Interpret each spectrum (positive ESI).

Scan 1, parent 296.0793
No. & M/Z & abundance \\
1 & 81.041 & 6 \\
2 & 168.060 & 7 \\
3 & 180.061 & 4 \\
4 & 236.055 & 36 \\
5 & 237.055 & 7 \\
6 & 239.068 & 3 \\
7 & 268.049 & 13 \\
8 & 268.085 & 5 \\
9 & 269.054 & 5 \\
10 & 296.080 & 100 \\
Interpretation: Mass differences fit CO to 268.085, C2H4 to 268.049. Formula: undetermined. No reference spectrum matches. Eluted at 130 s.

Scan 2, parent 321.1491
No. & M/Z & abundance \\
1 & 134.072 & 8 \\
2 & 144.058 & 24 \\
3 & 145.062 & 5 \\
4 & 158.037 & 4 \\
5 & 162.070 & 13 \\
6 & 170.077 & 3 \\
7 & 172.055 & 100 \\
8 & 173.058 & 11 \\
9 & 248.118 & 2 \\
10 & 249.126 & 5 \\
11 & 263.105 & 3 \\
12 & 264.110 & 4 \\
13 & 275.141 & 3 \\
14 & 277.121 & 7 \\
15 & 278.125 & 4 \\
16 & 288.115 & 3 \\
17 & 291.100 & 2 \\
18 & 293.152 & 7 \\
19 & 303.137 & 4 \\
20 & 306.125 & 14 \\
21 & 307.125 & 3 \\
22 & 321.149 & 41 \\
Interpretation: Formula candidates: C13H25N2O5S+, score 0.18. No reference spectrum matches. Eluted at 172 s.

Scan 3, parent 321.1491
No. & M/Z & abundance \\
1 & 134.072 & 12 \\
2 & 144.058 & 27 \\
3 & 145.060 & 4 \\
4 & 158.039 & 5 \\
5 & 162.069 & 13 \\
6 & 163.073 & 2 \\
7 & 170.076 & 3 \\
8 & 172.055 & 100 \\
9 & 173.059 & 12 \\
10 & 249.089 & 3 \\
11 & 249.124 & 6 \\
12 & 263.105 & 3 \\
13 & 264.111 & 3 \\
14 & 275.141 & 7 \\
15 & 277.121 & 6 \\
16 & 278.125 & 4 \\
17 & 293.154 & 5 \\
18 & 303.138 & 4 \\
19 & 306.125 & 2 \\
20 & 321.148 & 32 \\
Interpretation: Formula candidates: C13H25N2O5S+, score 0.23. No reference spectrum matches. Eluted at 173 s.

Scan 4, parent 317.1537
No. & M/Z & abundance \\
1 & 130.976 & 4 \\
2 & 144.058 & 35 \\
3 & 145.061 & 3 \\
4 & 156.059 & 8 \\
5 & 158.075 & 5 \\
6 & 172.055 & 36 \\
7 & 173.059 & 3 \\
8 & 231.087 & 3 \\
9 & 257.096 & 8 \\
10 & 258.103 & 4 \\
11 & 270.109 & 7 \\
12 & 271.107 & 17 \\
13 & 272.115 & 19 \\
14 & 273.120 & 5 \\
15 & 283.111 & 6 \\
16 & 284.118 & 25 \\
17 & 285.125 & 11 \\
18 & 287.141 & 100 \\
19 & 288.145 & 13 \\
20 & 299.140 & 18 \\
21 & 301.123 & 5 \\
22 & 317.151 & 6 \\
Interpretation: Formula candidates: C14H25N2O4S+, score 0.37. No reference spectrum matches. Eluted at 199 s.

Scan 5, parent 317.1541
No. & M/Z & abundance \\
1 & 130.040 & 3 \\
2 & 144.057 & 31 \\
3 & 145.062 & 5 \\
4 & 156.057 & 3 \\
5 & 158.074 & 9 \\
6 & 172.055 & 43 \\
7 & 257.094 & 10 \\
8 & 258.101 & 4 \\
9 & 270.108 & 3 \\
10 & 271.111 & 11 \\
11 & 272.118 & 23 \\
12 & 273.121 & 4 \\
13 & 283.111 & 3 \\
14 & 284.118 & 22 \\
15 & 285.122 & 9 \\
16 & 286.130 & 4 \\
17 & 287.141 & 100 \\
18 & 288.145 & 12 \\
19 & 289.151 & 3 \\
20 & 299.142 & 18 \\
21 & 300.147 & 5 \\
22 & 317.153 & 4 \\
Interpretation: Mass differences fit H2O to 299.142, C2H6O to 271.111. Formula candidates: C14H25N2O4S+, score 0.30. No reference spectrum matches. Eluted at 200 s.

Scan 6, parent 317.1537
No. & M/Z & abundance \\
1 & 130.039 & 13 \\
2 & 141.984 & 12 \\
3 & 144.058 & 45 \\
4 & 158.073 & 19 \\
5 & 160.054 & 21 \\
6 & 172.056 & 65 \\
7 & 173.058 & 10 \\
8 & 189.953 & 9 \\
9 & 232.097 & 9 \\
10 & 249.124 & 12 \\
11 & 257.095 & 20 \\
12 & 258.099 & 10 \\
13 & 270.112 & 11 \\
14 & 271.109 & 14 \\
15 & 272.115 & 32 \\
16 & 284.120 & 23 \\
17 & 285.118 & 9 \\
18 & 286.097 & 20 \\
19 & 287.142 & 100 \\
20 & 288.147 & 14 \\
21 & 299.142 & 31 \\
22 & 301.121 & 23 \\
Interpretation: Mass differences fit H2O to 299.142, CH2O to 287.142. By mass alone: 130.039 C7H4N3+. Formula candidates: C14H25N2O4S+, score 0.44. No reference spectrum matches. Eluted at 205 s.

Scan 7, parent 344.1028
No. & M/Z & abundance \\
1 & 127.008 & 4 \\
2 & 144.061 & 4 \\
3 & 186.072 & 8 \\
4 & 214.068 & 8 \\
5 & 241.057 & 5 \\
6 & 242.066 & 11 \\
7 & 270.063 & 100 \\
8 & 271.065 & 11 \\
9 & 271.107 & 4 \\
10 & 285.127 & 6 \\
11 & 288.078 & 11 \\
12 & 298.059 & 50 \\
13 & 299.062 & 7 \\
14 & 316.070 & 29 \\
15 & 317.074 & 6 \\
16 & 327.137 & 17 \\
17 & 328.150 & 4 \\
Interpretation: Mass differences fit C2H4 to 316.070, C2H6O to 298.059. Formula: undetermined. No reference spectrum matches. Eluted at 208 s.

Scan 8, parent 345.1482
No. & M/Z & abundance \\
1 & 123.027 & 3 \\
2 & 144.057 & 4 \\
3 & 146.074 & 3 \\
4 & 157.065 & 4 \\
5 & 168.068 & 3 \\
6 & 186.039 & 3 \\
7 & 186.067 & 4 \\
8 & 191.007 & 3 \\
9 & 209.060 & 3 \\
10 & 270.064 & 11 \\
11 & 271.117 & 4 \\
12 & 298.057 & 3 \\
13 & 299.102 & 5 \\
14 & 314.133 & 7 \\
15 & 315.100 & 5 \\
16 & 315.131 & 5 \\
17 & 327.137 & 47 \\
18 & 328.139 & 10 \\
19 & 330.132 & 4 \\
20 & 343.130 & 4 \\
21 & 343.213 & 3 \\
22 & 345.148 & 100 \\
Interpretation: Mass differences fit H2O to 327.137. Formula candidates: C16H26O6P+, score 0.55. If right, neutral C16H25O6P, [M+H]+. Assuming C16H26O6P+: fragment formulas: 327.137 C16H24O5P+, 315.100 C14H20O6P+, 209.060 C14H9O2+, 157.065 C11H9O+. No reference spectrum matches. Eluted at 212 s.

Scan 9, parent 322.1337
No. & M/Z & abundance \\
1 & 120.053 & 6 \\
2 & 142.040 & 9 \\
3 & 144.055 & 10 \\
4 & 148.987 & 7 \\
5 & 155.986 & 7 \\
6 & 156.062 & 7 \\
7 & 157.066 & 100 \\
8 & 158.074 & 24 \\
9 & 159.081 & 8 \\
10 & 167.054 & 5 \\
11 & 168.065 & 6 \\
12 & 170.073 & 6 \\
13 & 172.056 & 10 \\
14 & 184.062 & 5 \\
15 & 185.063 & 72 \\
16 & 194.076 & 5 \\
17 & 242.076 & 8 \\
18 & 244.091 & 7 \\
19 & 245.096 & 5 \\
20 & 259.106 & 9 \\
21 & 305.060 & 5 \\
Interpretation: By mass alone: 144.055 C8H6N3+. Formula candidates: C14H20N5O2S+, score 0.17. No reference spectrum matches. Eluted at 219 s.

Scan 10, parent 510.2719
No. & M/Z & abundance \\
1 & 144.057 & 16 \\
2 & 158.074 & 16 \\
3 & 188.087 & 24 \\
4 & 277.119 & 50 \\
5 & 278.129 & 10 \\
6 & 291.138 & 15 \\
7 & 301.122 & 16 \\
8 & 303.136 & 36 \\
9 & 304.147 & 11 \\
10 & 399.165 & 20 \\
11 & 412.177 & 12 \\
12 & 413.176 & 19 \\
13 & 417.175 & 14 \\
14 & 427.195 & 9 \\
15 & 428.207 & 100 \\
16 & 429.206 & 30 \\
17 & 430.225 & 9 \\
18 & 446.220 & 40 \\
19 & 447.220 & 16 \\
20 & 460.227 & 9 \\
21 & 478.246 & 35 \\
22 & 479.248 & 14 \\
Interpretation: Mass differences fit CH4O to 478.246. Formula: undetermined. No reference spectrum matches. Eluted at 224 s.

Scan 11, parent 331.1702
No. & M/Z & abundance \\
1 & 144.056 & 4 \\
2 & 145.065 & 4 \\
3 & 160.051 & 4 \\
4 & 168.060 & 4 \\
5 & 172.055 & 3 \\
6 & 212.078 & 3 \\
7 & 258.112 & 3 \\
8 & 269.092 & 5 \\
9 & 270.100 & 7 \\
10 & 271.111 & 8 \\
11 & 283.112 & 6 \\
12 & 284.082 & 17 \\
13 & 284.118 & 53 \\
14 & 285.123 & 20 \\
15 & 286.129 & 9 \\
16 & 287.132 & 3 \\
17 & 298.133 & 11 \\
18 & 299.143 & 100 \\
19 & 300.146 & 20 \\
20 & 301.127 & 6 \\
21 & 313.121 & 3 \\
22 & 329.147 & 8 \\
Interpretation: Ion formula probably C23H23O2+. Eluted at 235 s.
Peaks:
- m/z 271.111 C20H15O+ (loss of C3H8O)
- m/z 283.112 C21H15O+ (loss of C2H8O)
- m/z 284.118 C21H16O+•
- m/z 299.143 C22H19O+ (loss of CH4O)

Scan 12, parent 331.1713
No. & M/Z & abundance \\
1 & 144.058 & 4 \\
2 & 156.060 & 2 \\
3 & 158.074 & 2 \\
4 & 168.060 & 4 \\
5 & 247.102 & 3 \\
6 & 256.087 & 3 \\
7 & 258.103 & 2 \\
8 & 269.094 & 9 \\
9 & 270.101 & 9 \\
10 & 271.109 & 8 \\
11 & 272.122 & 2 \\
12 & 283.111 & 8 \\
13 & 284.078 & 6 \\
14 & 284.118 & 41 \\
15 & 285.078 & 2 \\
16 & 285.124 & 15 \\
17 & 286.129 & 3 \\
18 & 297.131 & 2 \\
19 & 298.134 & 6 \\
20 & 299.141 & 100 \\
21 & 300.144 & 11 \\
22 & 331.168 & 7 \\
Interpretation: Ion formula probably C23H23O2+. Eluted at 237 s.

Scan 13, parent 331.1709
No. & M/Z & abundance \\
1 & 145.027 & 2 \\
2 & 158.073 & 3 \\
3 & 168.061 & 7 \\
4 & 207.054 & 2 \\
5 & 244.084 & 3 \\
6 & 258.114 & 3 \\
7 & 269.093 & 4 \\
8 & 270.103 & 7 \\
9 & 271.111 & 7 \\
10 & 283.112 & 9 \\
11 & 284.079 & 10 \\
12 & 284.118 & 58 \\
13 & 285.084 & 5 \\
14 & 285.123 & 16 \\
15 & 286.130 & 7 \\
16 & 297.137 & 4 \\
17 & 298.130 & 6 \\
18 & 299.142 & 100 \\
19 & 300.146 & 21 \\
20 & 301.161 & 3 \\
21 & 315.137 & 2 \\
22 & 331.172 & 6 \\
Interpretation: Ion formula probably C23H23O2+. Eluted at 238 s.
Peaks:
- m/z 271.111 C20H15O+ (loss of C3H8O)
- m/z 283.112 C21H15O+ (loss of C2H8O)
- m/z 284.118 C21H16O+•
- m/z 299.142 C22H19O+ (loss of CH4O)
- m/z 331.172 C23H23O2+ (precursor)

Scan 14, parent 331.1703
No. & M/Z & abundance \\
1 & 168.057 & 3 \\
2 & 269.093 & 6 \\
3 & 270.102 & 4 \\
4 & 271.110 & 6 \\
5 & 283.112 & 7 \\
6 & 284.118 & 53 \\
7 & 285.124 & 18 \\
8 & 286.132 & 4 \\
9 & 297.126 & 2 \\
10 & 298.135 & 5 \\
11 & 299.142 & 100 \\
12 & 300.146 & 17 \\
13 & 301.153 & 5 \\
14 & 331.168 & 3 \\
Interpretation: Ion formula probably C23H23O2+. Eluted at 243 s.
Peaks:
- m/z 283.112 C21H15O+ (loss of C2H8O)
- m/z 299.142 C22H19O+ (loss of CH4O)
- m/z 331.168 C23H23O2+ (precursor)

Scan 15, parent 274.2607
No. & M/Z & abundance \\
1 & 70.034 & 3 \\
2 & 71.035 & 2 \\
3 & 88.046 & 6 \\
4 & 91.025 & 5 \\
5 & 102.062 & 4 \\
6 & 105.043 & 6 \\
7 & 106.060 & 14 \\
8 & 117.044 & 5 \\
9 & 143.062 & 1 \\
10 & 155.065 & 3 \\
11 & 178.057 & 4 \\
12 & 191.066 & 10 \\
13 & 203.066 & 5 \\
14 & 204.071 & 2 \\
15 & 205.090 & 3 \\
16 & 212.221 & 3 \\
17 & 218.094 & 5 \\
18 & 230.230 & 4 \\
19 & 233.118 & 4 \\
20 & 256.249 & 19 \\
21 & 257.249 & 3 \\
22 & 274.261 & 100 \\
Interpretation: Mass differences fit H2O to 256.249. Formula: undetermined. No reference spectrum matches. Eluted at 254 s.

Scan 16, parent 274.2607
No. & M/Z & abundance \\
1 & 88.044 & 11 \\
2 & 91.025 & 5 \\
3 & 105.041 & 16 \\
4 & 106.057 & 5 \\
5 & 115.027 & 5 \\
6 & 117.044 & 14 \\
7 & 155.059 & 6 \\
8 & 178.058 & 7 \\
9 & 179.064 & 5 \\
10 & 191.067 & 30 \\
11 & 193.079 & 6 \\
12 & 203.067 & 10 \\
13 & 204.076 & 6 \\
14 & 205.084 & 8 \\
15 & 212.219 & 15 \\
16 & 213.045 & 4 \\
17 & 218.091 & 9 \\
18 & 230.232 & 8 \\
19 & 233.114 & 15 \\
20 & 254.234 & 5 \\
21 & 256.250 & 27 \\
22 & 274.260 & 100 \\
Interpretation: Mass differences fit H2O to 256.250. Formula: undetermined. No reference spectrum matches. Eluted at 256 s.

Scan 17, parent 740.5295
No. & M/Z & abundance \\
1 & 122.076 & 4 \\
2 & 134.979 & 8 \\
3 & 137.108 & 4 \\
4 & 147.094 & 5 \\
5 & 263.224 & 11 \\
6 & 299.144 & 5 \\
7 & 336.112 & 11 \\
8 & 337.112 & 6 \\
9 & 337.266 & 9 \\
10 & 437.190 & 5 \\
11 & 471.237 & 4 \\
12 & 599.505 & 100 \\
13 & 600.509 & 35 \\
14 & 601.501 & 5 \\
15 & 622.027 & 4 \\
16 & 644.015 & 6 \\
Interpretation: Probably PE 36:4, C41H74NO8P, as [M+H]+. Eluted at 277 s.
Peaks:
- m/z 263.224 C17H29NO+•
- m/z 299.144 C22H19O+
- m/z 336.112 C17H21O5P+•
- m/z 599.505 C39H67O4+

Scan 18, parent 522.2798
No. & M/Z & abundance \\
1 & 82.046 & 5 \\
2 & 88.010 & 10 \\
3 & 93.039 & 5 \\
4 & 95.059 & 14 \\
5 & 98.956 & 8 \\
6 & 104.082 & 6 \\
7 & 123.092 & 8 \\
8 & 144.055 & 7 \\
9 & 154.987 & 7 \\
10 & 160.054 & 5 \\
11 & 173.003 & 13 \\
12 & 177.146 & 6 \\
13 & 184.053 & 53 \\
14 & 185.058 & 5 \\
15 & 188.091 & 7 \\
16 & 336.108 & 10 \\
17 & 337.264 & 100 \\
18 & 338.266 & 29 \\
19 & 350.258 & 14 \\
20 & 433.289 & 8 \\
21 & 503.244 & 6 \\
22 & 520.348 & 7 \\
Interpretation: By mass alone: 144.055 C8H6N3+, 123.092 C7H11N2+, 104.082 C3H10N3O+. Formula: undetermined. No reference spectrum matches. Eluted at 281 s.

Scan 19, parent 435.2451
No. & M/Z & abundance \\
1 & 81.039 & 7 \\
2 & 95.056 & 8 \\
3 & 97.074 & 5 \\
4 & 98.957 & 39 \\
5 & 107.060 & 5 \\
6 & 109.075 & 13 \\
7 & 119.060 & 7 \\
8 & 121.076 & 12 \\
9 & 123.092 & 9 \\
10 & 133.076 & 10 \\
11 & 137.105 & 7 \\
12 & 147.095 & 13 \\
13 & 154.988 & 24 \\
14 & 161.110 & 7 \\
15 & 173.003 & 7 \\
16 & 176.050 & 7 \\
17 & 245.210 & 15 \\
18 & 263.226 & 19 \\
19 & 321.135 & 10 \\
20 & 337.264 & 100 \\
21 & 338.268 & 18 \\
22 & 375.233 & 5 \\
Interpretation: By mass alone: 133.076 C8H9N2+, 123.092 C7H11N2+, 121.076 C7H9N2+, 119.060 C7H7N2+, 107.060 C6H7N2+. Formula: undetermined. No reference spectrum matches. Eluted at 299 s.

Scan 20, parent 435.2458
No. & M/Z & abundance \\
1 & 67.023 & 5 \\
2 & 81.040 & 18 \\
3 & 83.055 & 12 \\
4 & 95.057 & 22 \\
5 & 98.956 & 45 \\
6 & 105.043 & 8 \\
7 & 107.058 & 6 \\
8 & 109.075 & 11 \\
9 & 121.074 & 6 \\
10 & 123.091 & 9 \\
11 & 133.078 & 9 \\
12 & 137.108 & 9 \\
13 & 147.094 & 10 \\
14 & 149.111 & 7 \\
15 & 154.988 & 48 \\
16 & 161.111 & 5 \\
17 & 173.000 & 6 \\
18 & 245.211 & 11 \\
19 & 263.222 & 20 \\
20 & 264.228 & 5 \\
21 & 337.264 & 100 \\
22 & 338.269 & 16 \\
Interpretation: By mass alone: 137.108 C8H13N2+, 123.091 C7H11N2+. Formula: undetermined. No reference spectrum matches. Eluted at 302 s.

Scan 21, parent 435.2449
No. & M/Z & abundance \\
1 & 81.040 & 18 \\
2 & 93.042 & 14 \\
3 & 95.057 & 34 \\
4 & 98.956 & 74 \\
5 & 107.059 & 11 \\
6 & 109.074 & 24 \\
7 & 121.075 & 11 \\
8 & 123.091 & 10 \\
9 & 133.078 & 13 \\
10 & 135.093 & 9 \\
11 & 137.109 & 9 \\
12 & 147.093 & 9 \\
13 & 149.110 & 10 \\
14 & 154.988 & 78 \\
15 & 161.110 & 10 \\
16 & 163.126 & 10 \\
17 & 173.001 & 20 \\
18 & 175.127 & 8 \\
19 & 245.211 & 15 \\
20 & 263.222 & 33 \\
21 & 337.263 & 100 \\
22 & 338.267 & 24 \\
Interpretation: By mass alone: 123.091 C7H11N2+, 121.075 C7H9N2+. Formula: undetermined. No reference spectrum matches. Eluted at 305 s.

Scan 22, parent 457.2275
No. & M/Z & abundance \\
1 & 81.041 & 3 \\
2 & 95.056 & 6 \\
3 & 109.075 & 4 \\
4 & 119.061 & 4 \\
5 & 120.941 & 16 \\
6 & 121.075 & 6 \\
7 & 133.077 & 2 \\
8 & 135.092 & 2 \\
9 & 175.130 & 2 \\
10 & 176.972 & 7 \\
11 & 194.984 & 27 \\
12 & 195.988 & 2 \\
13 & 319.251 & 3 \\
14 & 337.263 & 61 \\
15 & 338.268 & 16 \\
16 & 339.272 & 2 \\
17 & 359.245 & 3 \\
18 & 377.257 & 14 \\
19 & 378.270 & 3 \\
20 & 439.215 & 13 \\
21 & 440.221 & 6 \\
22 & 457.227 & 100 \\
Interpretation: Mass differences fit H2O to 439.215. By mass alone: 121.075 C7H9N2+. Formula: undetermined. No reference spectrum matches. Eluted at 306 s.

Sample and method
Instrument: impact HD
Run type: pooled QC
Data set: Mount Pisgah Mushrooms 2019 Samples
Keywords: Mushrooms, Mount Pisgah
